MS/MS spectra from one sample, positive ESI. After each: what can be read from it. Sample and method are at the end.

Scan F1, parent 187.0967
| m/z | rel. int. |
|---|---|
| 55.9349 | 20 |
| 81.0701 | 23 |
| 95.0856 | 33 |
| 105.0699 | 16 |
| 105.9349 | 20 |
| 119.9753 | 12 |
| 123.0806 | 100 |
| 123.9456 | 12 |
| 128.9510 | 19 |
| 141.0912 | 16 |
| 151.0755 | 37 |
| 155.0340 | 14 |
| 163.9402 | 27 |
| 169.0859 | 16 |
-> Mass differences fit H2O to 169.0859, 2 H2O to 151.0755, CH2O2 to 141.0912, CH2O2 + H2O to 123.0806. Fragments: 151.0755 C9H11O2+, 123.0806 C8H11O+. C9H15O4+; most likely C9H14O4 as [M+H]+. No structure assigned. (p = 0.80). It comes off at 102 s.

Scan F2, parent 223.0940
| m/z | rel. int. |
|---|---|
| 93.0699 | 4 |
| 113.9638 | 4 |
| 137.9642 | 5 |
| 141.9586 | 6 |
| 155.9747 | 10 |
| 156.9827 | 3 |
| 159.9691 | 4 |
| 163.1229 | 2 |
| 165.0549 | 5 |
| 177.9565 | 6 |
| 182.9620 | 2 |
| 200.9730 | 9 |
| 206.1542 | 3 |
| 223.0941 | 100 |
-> Ion formula C10H16NaO4+; adduct and structure open. Another ion of the same compound would help confirm this. It comes off at 106 s.

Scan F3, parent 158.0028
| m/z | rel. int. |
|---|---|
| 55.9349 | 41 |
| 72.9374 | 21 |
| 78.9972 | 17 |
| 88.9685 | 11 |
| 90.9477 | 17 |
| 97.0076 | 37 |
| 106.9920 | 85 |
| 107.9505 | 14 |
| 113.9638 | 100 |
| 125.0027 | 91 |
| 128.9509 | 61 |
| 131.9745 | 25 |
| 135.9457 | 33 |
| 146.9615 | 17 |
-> Reads as iron adduct ion (FeC5H10O2+). (p = 0.97). It comes off at 103 s.

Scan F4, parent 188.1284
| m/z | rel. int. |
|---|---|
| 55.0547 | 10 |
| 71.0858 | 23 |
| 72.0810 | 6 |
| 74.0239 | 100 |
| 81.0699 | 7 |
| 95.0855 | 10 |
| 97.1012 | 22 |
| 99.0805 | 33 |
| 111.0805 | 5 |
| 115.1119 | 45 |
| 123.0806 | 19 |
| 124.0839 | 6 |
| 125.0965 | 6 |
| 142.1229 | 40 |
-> Mass differences fit CH2O2 to 142.1229. Fragments: 142.1229 C8H16NO+, 115.1119 C7H15O+, 99.0805 C6H11O+, 74.0239 C2H4NO2+. [M+H]+ of C9H17NO3; best candidate, uncertain: 2-amino-4-oxononanoic acid, CCCCCC(=O)CC(N)C(=O)O. Likely class: Carboxylic acids and derivatives. (p = 0.70). It comes off at 104 s.
Candidates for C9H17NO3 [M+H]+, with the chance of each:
  2-amino-4-oxononanoic acid, CCCCCC(=O)CC(N)C(=O)O (0.70)
  none of these (0.30)

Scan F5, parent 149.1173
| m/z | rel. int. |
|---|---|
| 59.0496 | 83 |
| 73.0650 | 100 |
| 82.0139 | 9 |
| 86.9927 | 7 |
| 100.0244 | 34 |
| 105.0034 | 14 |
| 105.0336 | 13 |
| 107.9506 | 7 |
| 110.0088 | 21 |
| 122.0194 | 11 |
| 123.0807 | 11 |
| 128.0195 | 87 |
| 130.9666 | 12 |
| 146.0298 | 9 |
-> Fragments: 73.0650 C4H9O+, 59.0496 C3H7O+. C7H17O3+; most likely C7H16O3 as [M+H]+. No structure assigned. Much of the strong signal is not assigned to this ion. It comes off at 103 s.

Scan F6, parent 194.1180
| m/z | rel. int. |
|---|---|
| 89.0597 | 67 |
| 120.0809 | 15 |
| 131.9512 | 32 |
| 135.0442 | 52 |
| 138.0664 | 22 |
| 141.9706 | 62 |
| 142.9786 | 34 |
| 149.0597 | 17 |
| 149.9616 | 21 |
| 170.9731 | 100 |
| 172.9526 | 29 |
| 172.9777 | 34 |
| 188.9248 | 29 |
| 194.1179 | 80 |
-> Mass differences fit C2H7N to 149.0597, C3H9N to 135.0442. Ion formula probably C11H16NO2+. This scan alone may not settle the call. Much of the strong signal is not assigned to this ion. It comes off at 101 s.

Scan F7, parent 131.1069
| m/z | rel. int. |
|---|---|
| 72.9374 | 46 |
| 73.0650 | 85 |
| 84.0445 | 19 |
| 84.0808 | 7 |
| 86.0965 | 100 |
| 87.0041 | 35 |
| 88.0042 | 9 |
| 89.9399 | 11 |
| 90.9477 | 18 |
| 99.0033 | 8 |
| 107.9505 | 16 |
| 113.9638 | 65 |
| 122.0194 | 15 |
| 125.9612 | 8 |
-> Small ions: 86.0965 C5H12N+, 84.0808 C5H10N+, 73.0650 C4H9O+. Often a marker: 86.0965 (leucine or isoleucine immonium); isomers are possible. No formula scored well. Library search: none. It comes off at 106 s.

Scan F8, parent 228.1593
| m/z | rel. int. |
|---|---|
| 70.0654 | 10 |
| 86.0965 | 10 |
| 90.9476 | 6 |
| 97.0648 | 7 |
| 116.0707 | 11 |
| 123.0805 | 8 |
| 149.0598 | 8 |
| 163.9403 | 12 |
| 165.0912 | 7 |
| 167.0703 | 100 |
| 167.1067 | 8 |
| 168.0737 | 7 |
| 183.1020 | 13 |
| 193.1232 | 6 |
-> Mass differences fit C2H7N to 183.1020. Main product ions: 183.1020 C10H15O3+, 167.1067 C10H15O2+, 123.0805 C8H11O+. C12H22NO3+; most likely C12H18O3 as [M+NH4]+. No structure assigned. Much of the strong signal is not assigned to this ion. It comes off at 106 s.

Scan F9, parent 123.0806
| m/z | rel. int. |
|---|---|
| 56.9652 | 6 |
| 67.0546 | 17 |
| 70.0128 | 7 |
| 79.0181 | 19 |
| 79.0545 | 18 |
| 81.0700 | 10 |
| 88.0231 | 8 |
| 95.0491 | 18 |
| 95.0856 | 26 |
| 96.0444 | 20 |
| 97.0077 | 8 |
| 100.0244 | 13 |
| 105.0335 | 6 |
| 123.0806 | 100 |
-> Mass differences fit CO to 95.0856, C2H4 to 95.0491, C2H2O to 81.0700. Main product ions: 95.0856 C7H11+, 95.0491 C6H7O+, 81.0700 C6H9+, 79.0545 C6H7+, 79.0181 C5H3O+, 67.0546 C5H7+. C8H11O+; most likely C8H10O as [M+H]+. No structure assigned. (p = 0.84). It comes off at 100 s.
Candidates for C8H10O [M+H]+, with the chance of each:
  1-Phenylethanol, CC(O)c1ccccc1 (0.12)
  2-Phenylethanol, OCCc1ccccc1 (0.05)
  2-Methylbenzyl alcohol, Cc1ccccc1CO (0.05)
  none of these (0.78)

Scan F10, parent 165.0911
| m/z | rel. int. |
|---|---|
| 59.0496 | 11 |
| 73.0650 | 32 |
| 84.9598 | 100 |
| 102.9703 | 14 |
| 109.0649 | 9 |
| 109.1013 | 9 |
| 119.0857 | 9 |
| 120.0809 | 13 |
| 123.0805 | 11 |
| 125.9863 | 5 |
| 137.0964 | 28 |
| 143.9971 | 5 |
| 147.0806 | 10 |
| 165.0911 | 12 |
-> Mass differences fit H2O to 147.0806, CO to 137.0964, C2H2O to 123.0805. Small ions: 137.0964 C9H13O+, 123.0805 C8H11O+, 120.0809 C8H10N+, 119.0857 C9H11+, 109.1013 C8H13+, 109.0649 C7H9O+, 73.0650 C4H9O+, 59.0496 C3H7O+. No formula scored well. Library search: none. It comes off at 104 s.

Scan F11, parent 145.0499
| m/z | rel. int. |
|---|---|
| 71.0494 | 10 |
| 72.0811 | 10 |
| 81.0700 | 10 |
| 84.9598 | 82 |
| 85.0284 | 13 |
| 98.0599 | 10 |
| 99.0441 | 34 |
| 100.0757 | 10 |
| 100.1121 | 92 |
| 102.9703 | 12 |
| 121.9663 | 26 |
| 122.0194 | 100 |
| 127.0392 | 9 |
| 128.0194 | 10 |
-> Mass differences fit CH2O2 to 99.0441, C2H4O2 to 85.0284, C2H2O3 to 71.0494. Peaks explained: 127.0392 C6H7O3+, 99.0441 C5H7O2+, 85.0284 C4H5O2+, 71.0494 C4H7O+. Ion formula C6H9O4+; adduct and structure open. Much of the strong signal is not assigned to this ion. It comes off at 107 s.

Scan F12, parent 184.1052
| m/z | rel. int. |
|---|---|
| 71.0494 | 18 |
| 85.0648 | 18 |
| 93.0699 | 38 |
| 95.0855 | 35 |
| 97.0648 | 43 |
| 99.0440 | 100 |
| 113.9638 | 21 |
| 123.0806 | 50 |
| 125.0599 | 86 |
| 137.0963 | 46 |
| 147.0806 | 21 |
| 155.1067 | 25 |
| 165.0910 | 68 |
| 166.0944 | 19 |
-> C10H15O3+; most likely C10H14O3 as [M+H]+. No structure assigned. What was isolated is the M+1 isotope of that ion. (p = 0.79). It comes off at 107 s.

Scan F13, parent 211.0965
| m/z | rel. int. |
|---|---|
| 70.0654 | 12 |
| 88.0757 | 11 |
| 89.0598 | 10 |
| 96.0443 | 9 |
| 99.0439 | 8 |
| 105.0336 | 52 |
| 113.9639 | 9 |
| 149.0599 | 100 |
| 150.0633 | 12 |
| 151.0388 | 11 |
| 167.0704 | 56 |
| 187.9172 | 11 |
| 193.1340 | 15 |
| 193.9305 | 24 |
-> Small ions: 99.0439 C5H7O2+, 89.0598 C4H9O2+, 88.0757 C4H10NO+, 70.0654 C4H8N+. No formula scored well. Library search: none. It comes off at 103 s.

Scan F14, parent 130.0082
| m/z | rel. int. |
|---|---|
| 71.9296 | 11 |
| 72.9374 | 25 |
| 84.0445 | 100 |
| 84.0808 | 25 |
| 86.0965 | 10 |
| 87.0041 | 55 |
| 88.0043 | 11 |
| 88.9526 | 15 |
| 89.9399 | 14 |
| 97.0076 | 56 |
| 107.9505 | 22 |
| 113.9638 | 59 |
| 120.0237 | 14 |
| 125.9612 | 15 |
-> No formula scored well. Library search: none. It comes off at 101 s.

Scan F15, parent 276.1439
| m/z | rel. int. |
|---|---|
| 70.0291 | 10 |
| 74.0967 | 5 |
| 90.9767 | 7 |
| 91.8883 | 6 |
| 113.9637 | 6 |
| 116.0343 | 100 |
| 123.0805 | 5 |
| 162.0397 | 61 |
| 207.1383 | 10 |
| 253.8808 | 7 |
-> Ion formula probably C12H22NO6+. This scan alone may not settle the call. (p = 0.80). It comes off at 102 s.

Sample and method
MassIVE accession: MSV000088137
